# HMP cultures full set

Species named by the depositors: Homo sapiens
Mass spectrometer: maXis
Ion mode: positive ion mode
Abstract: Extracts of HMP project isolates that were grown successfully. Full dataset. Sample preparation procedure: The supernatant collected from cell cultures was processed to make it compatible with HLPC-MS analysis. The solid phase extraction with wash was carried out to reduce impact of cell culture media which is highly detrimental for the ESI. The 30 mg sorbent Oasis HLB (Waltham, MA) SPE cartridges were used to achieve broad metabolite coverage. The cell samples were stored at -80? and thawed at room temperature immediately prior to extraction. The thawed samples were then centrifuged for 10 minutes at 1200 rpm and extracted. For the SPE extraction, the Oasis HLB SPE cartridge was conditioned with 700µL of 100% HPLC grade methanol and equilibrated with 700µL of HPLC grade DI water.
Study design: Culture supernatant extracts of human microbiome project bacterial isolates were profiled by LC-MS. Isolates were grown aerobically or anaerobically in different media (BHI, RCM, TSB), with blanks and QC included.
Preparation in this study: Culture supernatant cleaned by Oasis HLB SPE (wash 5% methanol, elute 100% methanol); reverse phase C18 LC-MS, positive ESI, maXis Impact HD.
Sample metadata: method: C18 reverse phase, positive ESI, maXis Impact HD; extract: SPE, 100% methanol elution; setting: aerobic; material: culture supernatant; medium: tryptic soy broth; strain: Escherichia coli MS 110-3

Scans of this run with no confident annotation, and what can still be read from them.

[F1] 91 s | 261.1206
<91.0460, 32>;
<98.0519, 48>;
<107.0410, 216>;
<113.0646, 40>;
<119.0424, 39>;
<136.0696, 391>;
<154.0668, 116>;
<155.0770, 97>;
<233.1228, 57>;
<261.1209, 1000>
Tentative formulas, best first: C12H16F3N2O+, score 0.14. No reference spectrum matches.

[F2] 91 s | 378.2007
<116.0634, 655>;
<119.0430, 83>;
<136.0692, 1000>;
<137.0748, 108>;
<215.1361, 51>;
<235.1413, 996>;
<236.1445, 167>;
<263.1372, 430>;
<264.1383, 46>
Likely formula C19H27N3O5 ([M+H]+, ion C19H28N3O5+).

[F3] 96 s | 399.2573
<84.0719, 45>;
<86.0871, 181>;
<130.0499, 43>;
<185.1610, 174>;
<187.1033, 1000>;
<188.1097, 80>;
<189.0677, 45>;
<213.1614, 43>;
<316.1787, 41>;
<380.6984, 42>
Ion formula probably C19H35N4O5+. A better scan would help confirm this.

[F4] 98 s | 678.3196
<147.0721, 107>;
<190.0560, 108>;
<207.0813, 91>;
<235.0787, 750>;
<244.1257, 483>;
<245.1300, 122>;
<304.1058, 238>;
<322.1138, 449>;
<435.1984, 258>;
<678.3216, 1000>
Ion formula probably C29H44N9O10+.

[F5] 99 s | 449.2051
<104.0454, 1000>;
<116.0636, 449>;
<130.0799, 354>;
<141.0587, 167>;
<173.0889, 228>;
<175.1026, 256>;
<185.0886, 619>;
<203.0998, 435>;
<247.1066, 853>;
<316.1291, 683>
Tentatively CSCCC(NC(=O)C(NC(=O)C(N)C(C)O)C(C)O)C(=O)N1CCCC1C(=O)O or a related isomer (C18H32N4O7S, [M+H]+). Likely class: Carboxylic acids and derivatives.
Annotated peaks: 316.1291: C16H18N3O4+
Ranked candidates for C18H32N4O7S [M+H]+: CSCCC(NC(=O)C(NC(=O)C(N)C(C)O)C(C)O)C(=O)N1CCCC1C(=O)O, p=0.56; something else, p=0.44

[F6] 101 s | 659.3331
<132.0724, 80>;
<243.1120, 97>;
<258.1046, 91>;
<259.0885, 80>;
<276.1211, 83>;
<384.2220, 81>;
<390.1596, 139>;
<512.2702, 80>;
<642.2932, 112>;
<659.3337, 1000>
Likely formula C27H46N8O11 ([M+H]+, ion C27H47N8O11+). A better scan would help confirm this.
Annotated peaks: 659.3337: precursor; 512.2702: C23H38N5O8+; 258.1046: C5H16N5O7+; 243.1120: C14H15N2O2+

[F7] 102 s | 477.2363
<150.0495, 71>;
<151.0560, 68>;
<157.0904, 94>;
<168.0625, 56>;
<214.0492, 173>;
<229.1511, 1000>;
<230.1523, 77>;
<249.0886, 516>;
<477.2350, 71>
The ion is C20H37N4O7S+. A better scan would help confirm this.

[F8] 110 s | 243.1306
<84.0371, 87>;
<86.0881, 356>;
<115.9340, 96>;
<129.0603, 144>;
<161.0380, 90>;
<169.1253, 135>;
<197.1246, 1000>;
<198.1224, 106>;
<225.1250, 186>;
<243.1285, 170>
Ion formula probably C6H19N4O6+. Possibly formed in the source.
Annotated peaks: 243.1285: precursor; 197.1246: C5H17N4O4+

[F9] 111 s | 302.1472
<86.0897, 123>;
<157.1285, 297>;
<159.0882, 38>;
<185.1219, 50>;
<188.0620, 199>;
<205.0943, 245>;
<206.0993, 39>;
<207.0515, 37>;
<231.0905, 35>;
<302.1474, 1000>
Ion formula probably C16H20N3O3+. A better scan would help confirm this.

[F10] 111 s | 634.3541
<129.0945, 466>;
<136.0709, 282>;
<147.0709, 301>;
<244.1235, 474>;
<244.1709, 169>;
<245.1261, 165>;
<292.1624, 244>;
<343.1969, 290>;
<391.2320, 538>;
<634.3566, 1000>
Ion formula probably C30H48N7O8+. A better scan would help confirm this.
Annotated peaks: 634.3566: precursor; 343.1969: C15H27N4O5+; 244.1235: C5H18N5O6+; 136.0709: C3H10N3O3+

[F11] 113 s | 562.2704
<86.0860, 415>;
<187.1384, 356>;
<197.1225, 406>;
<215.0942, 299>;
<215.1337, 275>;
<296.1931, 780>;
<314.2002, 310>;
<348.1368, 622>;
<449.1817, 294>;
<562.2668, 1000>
Likely formula C23H39N5O11 ([M+H]+, ion C23H40N5O11+). Likely class: Carboxylic acids and derivatives. A better scan would help confirm this.
Annotated peaks: 562.2668: precursor; 314.2002: C10H28N5O6+; 296.1931: C10H26N5O5+; 215.0942: C13H13NO2+•; 197.1225: C5H17N4O4+

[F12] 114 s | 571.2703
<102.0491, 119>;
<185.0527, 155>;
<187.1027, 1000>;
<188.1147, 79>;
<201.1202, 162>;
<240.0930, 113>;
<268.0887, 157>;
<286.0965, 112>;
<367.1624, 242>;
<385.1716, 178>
Ion formula probably C24H39N6O10+. A better scan would help confirm this.

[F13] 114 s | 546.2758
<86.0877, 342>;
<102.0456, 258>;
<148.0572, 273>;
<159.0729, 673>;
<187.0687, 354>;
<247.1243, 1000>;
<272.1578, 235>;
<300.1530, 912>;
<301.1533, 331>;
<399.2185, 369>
Likely formula C23H39N5O10 ([M+H]+, ion C23H40N5O10+). A better scan would help confirm this.
Annotated peaks: 399.2185: C17H35O10+; 301.1533: C14H23NO6+•; 300.1530: C13H22N3O5+; 272.1578: C12H22N3O4+; 187.0687: C5H9N5O3+•; 102.0456: C8H6+•

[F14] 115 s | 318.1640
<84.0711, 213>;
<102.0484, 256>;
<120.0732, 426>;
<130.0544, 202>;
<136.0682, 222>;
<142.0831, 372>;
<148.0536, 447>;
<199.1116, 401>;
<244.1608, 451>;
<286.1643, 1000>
Formula: undetermined. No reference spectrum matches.

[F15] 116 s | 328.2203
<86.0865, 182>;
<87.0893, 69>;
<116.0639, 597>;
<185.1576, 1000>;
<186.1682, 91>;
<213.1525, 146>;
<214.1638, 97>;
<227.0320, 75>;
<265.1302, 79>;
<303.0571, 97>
The ion is C16H30N3O4+. A better scan would help confirm this. Much of the strong signal is not assigned to this ion.

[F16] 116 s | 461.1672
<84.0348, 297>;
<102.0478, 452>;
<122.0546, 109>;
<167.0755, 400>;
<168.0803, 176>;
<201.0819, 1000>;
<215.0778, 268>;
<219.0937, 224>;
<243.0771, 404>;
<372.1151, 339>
Likely formula C18H28N4O8S ([M+H]+, ion C18H29N4O8S+).
Annotated peaks: 243.0771: C13H11N2O3+; 219.0937: C12H15N2S+; 215.0778: C7H11N4O4+; 167.0755: C9H13NS+•
Ranked candidates for C18H28N4O8S [M+H]+: CSCCC(NC(=O)C1CCC(=O)N1)C(=O)NC(CCC(=O)O)C(=O)NC(C)C(=O)O (in silico), p=0.21; something else, p=0.79

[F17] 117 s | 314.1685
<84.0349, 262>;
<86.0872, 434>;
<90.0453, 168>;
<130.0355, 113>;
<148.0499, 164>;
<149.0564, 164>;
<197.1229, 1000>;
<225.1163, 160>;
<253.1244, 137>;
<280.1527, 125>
Ion formula probably C14H24N3O5+. A better scan would help confirm this. Much of the strong signal is not assigned to this ion.

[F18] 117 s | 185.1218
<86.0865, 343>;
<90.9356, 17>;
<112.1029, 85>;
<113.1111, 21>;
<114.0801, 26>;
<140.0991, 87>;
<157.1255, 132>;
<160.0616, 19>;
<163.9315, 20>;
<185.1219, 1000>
Losses from the precursor: CO to 157.1255, CH3NO to 140.0991. Formula: undetermined. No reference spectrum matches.

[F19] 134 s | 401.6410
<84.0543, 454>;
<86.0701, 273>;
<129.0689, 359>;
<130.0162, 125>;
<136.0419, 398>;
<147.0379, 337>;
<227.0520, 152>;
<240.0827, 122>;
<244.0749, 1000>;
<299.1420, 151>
Fragments with one fitting formula: 86.0701 C3H8N3+, 84.0543 C3H6N3+. Formula: undetermined. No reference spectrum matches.

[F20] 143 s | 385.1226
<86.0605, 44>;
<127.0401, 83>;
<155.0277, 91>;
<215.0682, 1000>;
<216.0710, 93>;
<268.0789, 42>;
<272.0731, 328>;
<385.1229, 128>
Tentative formulas, best first: C20H21N2O4S+, score 0.16. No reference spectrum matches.

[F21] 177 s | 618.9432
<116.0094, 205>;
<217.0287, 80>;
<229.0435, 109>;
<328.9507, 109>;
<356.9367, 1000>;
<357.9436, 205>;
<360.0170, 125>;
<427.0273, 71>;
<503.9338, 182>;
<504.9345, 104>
Likely inorganic or metal-containing ion. A better scan would help confirm this.

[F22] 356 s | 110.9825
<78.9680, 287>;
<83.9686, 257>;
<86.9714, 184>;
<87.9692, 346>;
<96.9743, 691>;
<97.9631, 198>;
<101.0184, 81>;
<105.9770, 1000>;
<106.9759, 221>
Likely inorganic or metal-containing ion.

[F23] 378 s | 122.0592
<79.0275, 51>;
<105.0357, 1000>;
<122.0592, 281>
Ion formula probably C7H8NO+. A better scan would help confirm this.

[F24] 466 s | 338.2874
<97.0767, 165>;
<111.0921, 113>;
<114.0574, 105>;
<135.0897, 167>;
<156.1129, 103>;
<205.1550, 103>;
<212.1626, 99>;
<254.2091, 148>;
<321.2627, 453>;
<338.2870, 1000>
Fragments with one fitting formula: 111.0921 C6H11N2+, 97.0767 C5H9N2+. Formula: undetermined. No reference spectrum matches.

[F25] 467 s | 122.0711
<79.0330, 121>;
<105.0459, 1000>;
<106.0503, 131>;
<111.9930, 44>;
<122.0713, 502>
The ion is C6H8N3+. A better scan would help confirm this.

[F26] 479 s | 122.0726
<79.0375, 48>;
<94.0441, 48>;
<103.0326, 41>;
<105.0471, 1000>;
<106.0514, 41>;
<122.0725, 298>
Ion formula probably C3H12N3S+.
Annotated peaks: 105.0471: C3H9N2S+

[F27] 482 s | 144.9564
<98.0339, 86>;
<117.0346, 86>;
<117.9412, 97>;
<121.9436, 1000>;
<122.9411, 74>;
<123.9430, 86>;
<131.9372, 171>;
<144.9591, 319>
Likely inorganic or metal-containing ion.

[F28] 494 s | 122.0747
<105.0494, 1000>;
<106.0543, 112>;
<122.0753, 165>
The ion is C3H12N3S+. A better scan would help confirm this.

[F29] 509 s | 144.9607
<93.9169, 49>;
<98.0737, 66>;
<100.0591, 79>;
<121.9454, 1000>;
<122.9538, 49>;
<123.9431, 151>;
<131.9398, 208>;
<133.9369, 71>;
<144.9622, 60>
Likely inorganic or metal-containing ion.

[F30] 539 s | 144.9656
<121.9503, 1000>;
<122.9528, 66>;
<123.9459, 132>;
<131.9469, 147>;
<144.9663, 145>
Likely inorganic or metal-containing ion.
